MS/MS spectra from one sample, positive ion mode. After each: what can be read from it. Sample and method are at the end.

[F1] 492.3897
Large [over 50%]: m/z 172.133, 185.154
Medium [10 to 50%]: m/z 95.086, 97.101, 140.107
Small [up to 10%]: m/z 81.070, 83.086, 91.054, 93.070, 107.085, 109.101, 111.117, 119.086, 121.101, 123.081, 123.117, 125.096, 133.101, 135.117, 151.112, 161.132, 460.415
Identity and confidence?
Tentative composition C26H54NO7+. It comes off at 11.2 min.
Peak formulas, by exact mass: 185.154: C11H21O2+ | 172.133: C9H18NO2+ | 133.101: C10H13+ | 123.081: C8H11O+ | 121.101: C9H13+ | 119.086: C9H11+ | 111.117: C8H15+ | 109.101: C8H13+ | 107.085: C8H11+ | 97.101: C7H13+ | 95.086: C7H11+ | 93.070: C7H9+ | 91.054: C7H7+ | 83.086: C6H11+ | 81.070: C6H9+

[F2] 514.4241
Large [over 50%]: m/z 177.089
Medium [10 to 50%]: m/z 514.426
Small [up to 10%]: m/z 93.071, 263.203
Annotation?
Tentative composition C31H57NNaO3+. Another ion of the same compound would help confirm this. It comes off at 12.5 min.
Peak formulas, by exact mass: 514.426: C31H57NNaO3+ precursor | 177.089: C9H14NaO2+ | 93.071: C7H9+

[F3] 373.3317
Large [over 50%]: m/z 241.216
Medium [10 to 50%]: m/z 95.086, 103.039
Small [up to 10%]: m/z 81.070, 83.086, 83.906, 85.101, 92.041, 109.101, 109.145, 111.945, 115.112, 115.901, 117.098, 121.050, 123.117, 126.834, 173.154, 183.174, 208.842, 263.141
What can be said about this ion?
Likely formula C22H44O4 ([M+H]+, ion C22H45O4+). It comes off at 12.3 min.
Peak formulas, by exact mass: 241.216: C15H29O2+ | 183.174: C12H23O+ | 173.154: C10H21O2+ | 123.117: C9H15+ | 121.050: C4H9O4+ | 115.112: C7H15O+ | 109.101: C8H13+ | 103.039: C4H7O3+ | 95.086: C7H11+ | 85.101: C6H13+ | 83.086: C6H11+ | 81.070: C6H9+

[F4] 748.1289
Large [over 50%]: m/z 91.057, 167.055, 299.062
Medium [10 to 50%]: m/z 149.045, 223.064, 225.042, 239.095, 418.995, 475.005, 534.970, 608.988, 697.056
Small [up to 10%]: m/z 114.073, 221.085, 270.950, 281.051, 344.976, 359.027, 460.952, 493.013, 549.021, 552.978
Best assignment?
Likely siloxane background ion. It comes off at 12.1 min.

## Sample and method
Source given for the study: environmental samples
Acquired on: Q Exactive
Study design: Non-targeted metabolomics of dissolved organic matter extracted from coral reef seawater in Curacao. The runs are environmental samples with blanks and a pooled QC, and no experimental groups are defined.
Preparation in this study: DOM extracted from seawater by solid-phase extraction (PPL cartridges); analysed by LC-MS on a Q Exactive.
Method: Q Exactive LC-MS
Material: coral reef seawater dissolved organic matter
Extract: solid-phase extraction (PPL)
Setting: coral reef
Title: DOM - Curacao Coral Reef
